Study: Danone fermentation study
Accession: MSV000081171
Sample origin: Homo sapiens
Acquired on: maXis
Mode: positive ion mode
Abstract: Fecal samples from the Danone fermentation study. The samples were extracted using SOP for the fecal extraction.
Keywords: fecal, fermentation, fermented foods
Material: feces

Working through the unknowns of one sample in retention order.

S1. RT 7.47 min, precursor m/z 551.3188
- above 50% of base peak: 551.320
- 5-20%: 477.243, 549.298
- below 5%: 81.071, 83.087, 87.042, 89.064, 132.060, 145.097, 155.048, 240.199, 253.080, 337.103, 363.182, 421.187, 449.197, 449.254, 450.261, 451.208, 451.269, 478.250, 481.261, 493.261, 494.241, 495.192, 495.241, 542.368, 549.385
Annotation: Ion formula probably C28H48NaO9+. Another ion of the same compound would help confirm this.

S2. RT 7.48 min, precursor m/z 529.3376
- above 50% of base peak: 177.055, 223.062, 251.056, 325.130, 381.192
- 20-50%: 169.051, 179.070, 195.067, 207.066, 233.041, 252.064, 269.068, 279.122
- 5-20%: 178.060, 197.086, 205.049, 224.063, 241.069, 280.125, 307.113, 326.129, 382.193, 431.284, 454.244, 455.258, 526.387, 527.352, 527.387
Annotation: Ion formula probably C28H49O9+.

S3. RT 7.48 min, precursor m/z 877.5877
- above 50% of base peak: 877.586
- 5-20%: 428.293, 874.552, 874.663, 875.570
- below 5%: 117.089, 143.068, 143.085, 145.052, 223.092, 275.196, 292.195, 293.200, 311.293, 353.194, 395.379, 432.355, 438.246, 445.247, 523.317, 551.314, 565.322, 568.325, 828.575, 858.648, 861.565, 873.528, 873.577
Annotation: Small ions: 143.085 C11H11+. No formula scored well. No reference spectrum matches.

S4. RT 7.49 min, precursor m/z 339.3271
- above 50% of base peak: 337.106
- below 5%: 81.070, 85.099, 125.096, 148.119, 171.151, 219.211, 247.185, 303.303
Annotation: Ion formula C22H43O2+; adduct and structure open. This scan alone may not settle the call. Some main peaks are unassigned, so the spectrum may be mixed.

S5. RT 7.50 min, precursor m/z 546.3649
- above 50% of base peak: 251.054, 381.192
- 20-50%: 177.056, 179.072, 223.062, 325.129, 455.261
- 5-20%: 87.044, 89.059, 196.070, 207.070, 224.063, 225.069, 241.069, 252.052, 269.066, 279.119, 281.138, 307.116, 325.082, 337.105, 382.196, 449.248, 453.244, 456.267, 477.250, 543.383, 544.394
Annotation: Small ions: 89.059 C4H9O2+, 87.044 C4H7O2+. No formula scored well. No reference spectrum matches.

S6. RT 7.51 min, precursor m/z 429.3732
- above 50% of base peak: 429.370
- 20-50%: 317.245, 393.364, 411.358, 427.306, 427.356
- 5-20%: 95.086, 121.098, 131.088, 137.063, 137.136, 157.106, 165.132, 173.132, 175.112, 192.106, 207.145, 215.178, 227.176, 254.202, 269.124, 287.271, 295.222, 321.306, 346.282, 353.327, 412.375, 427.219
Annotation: Ion formula probably C29H49O2+.

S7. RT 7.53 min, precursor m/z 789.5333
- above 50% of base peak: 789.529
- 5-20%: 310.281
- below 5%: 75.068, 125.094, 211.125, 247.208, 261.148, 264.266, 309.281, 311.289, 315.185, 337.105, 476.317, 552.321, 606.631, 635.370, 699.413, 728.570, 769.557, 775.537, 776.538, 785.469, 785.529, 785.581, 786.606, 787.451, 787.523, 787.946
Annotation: Ion formula C40H78NaO13+; adduct and structure open. Another ion of the same compound would help confirm this.

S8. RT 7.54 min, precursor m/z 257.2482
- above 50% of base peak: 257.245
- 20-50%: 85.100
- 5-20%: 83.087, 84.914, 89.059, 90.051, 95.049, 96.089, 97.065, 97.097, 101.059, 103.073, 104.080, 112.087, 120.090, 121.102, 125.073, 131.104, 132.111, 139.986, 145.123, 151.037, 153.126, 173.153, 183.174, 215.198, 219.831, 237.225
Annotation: Small ions: 89.059 C4H9O2+. No formula scored well. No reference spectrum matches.

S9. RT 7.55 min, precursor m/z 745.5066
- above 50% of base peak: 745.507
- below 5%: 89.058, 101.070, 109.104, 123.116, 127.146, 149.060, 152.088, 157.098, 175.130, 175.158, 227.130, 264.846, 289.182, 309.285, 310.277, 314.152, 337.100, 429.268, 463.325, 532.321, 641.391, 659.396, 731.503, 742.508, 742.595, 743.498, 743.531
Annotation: Ion formula probably C38H74NaO12+. This scan alone may not settle the call.

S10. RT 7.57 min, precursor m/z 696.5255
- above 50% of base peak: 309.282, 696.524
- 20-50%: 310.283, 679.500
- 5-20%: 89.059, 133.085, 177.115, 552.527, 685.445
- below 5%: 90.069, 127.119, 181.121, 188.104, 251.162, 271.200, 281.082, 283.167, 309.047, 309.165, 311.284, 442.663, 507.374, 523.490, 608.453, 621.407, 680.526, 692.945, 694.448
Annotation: Neutral losses: NH3 to 679.500. Ion formula C36H74NO11+; adduct and structure open. This scan alone may not settle the call.

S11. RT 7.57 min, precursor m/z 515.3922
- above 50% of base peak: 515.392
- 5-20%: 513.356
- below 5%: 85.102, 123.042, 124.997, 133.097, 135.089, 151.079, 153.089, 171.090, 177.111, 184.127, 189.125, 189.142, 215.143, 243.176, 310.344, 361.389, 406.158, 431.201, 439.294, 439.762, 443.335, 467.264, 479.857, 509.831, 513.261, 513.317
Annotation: Small ions: 133.097 C5H13N2O2+, 85.102 C6H13+. No formula scored well. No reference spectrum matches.

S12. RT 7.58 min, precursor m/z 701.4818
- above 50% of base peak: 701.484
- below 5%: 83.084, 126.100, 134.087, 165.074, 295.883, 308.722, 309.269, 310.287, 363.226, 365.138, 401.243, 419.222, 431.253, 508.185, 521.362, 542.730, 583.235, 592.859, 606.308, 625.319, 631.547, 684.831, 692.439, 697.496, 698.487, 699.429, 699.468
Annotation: Ion formula probably C36H70NaO11+. This scan alone may not settle the call.

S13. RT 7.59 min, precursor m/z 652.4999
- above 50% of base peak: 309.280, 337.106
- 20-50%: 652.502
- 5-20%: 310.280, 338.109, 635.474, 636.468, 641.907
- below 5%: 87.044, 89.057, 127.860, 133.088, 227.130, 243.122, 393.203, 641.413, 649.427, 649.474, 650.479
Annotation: Ion formula C34H70NO10+; adduct and structure open.

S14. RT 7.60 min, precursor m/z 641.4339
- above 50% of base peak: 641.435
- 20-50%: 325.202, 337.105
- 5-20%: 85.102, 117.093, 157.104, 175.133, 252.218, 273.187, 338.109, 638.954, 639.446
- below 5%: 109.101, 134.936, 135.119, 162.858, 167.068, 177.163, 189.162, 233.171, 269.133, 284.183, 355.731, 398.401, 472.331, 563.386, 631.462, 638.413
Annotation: Neutral losses: C6H6 to 563.386. Small ions: 109.101 C8H13+. No formula scored well. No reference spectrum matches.

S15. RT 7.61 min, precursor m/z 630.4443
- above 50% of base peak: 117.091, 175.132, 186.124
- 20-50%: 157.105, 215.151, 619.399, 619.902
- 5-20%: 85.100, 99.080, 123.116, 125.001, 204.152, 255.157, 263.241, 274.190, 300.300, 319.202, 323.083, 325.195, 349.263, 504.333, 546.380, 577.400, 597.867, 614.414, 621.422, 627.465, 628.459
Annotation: Small ions: 123.116 C9H15+, 85.100 C6H13+. No formula scored well. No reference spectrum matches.

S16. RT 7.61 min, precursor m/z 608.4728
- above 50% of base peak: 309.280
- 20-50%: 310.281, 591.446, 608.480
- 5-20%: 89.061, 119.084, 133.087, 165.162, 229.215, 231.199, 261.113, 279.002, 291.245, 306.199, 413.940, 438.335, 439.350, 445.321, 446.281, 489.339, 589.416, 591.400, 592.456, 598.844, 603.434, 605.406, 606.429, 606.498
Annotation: Neutral losses: NH3 to 591.446. Ion formula probably C32H66NO9+. Estimated probability 0.60.

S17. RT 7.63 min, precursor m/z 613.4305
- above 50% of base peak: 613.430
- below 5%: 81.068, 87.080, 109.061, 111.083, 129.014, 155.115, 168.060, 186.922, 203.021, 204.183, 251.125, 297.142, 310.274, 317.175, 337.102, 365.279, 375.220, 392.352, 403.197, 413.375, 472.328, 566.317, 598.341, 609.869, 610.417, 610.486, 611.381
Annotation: Ion formula probably C32H62NaO9+. Another ion of the same compound would help confirm this.

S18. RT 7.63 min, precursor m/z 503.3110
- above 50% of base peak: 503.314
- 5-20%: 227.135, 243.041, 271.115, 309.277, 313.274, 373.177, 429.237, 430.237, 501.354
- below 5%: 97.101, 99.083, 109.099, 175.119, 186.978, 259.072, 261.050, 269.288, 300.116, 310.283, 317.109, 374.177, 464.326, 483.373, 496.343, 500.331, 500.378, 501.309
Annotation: Small ions: 97.101 C7H13+. No formula scored well. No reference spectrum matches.

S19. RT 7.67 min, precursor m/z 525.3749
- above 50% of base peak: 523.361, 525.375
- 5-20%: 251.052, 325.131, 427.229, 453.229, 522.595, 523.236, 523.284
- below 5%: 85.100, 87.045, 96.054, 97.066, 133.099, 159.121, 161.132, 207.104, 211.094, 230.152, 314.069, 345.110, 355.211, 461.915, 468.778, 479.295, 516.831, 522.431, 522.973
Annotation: Ion formula probably C28H54NaO7+. This scan alone may not settle the call.
